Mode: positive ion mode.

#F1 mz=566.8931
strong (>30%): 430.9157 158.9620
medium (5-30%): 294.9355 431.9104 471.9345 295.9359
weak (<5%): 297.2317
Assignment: Reads as inorganic or metal-containing ion. Confidence 0.80. tR 40.1 min.

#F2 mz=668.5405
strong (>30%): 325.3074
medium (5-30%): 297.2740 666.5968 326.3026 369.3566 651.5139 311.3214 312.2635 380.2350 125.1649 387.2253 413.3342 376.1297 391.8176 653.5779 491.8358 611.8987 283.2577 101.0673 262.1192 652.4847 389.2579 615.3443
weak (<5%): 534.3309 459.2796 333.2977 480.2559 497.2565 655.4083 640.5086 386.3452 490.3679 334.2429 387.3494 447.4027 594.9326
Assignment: Neutral losses: NH3 to 651.5139. Tentative formulas, best first: C41H70N3O4+ 0.09. tR 34.6 min.

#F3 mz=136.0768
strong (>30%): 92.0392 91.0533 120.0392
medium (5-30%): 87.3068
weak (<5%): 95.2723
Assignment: Tentative composition C8H10NO+. Much of the strong signal is not assigned to this ion. tR 40.3 min.

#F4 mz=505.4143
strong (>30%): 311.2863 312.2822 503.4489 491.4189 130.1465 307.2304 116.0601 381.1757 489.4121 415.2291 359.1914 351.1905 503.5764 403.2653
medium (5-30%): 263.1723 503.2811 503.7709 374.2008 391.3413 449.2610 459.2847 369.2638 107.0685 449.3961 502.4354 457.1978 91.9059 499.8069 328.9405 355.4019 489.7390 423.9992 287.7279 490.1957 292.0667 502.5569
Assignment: Tentative composition C28H57O7+. This ion alone may not settle the call. Much of the strong signal is not assigned to this ion. tR 33.6 min.

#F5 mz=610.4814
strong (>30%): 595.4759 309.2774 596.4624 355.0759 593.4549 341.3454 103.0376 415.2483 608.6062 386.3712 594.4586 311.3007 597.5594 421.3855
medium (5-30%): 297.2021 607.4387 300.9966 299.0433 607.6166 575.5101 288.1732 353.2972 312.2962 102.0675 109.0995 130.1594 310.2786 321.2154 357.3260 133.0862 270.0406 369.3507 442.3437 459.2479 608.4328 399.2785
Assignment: Neutral losses: NH3 to 593.4549. By mass alone: 130.1594 C8H20N+, 103.0376 C4H7O3+. tR 34.7 min.

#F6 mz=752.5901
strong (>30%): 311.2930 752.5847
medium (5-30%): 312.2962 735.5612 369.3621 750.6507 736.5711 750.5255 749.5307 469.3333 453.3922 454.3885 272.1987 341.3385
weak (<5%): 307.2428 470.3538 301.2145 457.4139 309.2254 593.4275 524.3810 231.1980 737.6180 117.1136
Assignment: Neutral losses: NH3 to 735.5612. Tentative formulas, best first: C44H83NO6P+ 0.20. tR 34.7 min.

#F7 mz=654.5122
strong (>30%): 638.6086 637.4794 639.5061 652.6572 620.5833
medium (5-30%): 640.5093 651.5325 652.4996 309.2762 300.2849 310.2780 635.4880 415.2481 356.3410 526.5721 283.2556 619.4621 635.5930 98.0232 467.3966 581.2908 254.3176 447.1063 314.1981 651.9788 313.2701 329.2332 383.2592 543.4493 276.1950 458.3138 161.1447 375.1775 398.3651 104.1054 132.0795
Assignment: Neutral losses: NH3 to 637.4794. By mass alone: 104.1054 C5H14NO+. tR 34.8 min.

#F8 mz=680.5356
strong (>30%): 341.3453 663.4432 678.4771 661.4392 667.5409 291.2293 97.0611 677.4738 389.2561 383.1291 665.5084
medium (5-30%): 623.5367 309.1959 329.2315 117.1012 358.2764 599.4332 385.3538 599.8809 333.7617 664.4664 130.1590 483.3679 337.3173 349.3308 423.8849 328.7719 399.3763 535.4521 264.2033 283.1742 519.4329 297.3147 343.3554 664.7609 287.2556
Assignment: By mass alone: 130.1590 C8H20N+, 117.1012 C5H13N2O+. tR 34.7 min.

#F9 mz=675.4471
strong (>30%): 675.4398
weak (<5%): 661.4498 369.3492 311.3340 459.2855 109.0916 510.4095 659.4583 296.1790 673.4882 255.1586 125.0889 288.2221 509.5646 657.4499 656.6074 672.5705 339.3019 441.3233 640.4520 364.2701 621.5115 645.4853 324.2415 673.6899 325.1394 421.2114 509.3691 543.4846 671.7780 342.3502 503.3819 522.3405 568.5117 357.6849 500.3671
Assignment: The ion is C34H68KO10+. This ion alone may not settle the call. tR 33.4 min.

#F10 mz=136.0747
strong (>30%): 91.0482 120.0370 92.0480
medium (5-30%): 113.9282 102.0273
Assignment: Tentative composition C8H10NO+. This scan alone may not settle the call. Much of the strong signal is not assigned to this ion. tR 40.4 min.

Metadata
Source: Bacteria (unidentified marine isolate)
MS platform: micrOTOF-Q II
This injection: insecticidal activity class: B; extract: ethyl acetate; method: C18 reverse phase, ESI positive, micrOTOF-Q II; material: bacterial culture extract; medium: A1 liquid medium
Title: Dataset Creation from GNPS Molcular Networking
